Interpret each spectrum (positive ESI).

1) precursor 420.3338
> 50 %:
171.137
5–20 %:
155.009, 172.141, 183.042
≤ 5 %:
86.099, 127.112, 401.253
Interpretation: Ion formula probably C22H46NO6+. Confidence 0.59. RT = 604 s.
Chance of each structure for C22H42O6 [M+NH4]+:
  Triethylene glycol bis(2-ethylhexanoate), CCCCC(CC)C(=O)OCCOCCOCCOC(=O)C(CC)CCCC 0.10
  not listed 0.90
Fragment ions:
  171.137 = C10H19O2+
  127.112 = C8H15O+

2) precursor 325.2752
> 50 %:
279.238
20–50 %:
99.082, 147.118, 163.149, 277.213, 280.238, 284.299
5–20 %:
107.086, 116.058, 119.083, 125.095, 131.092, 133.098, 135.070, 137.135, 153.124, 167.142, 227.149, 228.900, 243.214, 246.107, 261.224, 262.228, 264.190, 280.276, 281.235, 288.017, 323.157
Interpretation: Ion formula probably C20H37O3+. Much of the strong signal is not assigned to this ion. RT = 607 s

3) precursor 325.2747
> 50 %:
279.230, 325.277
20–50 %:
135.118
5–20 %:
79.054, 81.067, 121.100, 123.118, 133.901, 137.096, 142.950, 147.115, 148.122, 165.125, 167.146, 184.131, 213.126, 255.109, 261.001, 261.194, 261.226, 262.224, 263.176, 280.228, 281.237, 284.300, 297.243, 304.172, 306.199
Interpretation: Low-mass fragments fit 137.096 C9H13O+, 121.100 C9H13+, 79.054 C6H7+. RT = 608 s

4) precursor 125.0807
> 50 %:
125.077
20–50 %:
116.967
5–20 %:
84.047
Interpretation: Likely inorganic or metal-containing ion. This scan alone may not settle the call. Confidence 0.58. RT = 610 s

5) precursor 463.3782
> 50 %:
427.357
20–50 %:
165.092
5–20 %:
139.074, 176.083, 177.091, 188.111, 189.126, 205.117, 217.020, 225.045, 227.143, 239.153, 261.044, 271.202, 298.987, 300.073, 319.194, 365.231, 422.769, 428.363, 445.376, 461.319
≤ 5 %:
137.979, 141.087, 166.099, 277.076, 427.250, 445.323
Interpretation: Ion formula probably C29H51O4+. Confidence 0.83. RT = 610 s.
Chance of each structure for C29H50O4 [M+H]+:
  Alpha-Tocospiro A, CC(=O)C1(O)C(C)=C(C)C(=O)C12CCC(C)(CCCC(C)CCCC(C)CCCC(C)C)O2 0.07
  CC(C)C(C)C(C)CC(C)(O)C1=CCC2C3CC(O)C4(O)CC(O)CCC4(C)C3CCC12C 0.05
  not listed 0.88
Fragment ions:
  427.357 = C29H47O2+ (loss of 2 H2O)
  227.143 = C16H19O+
  177.091 = C11H13O2+
  139.074 = C8H11O2+

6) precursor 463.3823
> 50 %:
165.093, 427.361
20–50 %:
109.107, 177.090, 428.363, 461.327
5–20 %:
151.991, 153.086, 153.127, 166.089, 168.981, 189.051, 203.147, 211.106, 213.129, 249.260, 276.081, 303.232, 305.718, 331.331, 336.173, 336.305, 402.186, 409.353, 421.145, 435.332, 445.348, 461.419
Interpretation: Mass differences fit 2 H2O to 427.361. Low-mass fragments fit 153.127 C10H17O+. RT = 611 s

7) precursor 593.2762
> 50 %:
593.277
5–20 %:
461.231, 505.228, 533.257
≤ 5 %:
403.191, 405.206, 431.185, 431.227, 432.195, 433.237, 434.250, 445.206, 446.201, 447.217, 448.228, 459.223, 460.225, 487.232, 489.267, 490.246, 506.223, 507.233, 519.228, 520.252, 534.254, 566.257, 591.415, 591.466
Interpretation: Ion formula probably C35H37N4O5+. RT = 612 s

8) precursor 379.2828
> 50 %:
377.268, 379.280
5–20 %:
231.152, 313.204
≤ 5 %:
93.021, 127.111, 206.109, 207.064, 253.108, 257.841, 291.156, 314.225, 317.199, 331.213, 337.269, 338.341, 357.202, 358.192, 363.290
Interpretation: Composition C21H40NaO4+; not identified further. This scan alone may not settle the call. RT = 618 s

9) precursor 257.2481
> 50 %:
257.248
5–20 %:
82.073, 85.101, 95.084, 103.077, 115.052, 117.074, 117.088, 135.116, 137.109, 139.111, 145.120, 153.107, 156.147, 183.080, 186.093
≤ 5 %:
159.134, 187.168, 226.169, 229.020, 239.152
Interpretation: Likely formula C16H32O2 ([M+H]+, ion C16H33O2+). RT = 620 s

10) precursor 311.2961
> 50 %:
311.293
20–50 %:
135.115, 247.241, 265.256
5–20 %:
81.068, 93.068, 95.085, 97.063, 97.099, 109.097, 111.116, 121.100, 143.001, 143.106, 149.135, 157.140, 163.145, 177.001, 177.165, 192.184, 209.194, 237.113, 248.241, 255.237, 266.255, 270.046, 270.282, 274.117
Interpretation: Ion formula probably C20H39O2+. RT = 621 s

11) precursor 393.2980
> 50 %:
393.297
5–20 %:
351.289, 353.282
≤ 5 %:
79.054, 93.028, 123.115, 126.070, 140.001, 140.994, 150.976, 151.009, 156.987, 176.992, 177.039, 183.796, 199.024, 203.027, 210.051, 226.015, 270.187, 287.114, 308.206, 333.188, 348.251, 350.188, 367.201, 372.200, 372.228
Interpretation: Composition C22H42NaO4+; not identified further. This ion alone may not settle the call. RT = 621 s

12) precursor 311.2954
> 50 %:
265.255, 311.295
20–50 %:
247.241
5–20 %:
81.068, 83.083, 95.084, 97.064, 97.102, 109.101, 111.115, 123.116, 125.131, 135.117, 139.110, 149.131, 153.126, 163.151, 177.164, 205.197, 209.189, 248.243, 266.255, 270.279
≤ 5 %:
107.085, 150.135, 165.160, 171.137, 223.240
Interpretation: Composition C20H39O2+; not identified further. RT = 622 s

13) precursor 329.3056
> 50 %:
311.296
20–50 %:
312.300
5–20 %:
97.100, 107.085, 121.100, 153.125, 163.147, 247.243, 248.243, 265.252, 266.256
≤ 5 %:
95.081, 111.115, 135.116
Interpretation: Composition C20H41O3+; not identified further. This scan alone may not settle the call. RT = 622 s

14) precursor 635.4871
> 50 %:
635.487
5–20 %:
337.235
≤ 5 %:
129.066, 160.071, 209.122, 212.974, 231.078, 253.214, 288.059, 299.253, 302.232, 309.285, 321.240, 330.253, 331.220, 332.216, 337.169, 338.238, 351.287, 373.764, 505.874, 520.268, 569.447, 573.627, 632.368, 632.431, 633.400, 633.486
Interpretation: Composition C36H68NaO7+; not identified further. This scan alone may not settle the call. RT = 624 s

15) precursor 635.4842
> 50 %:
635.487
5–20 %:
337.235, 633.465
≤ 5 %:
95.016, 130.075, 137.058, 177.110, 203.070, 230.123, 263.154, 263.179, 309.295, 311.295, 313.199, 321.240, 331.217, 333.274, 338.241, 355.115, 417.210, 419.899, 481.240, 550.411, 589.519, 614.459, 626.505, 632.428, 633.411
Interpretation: Composition C36H68NaO7+; not identified further. This scan alone may not settle the call. RT = 625 s

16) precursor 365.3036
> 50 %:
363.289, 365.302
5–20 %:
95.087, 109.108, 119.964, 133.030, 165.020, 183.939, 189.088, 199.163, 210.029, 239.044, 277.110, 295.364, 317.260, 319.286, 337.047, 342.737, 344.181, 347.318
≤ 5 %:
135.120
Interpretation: Composition C21H42NaO3+; not identified further. This ion alone may not settle the call. RT = 625 s

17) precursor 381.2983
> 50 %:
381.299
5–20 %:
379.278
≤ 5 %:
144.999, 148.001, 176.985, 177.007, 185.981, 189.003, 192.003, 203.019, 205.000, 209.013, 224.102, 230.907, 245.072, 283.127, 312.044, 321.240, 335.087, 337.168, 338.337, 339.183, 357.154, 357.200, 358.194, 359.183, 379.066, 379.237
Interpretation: Ion formula probably C21H42NaO4+. This scan alone may not settle the call. RT = 630 s

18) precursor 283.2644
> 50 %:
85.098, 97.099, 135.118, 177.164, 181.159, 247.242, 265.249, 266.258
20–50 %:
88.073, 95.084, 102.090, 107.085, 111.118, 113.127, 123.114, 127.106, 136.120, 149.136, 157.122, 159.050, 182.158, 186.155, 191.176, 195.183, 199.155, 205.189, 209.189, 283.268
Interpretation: Composition C18H35O2+; not identified further. Much of the strong signal is not assigned to this ion. RT = 630 s

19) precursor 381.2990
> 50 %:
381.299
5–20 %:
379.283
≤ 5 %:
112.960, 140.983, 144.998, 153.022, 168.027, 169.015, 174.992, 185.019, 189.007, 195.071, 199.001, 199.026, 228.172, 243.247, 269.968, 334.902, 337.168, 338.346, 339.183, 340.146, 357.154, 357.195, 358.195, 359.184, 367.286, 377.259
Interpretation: Ion formula probably C21H42NaO4+. This scan alone may not settle the call. RT = 632 s

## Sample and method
Source: Mus musculus
Acquired on: maXis
Preparation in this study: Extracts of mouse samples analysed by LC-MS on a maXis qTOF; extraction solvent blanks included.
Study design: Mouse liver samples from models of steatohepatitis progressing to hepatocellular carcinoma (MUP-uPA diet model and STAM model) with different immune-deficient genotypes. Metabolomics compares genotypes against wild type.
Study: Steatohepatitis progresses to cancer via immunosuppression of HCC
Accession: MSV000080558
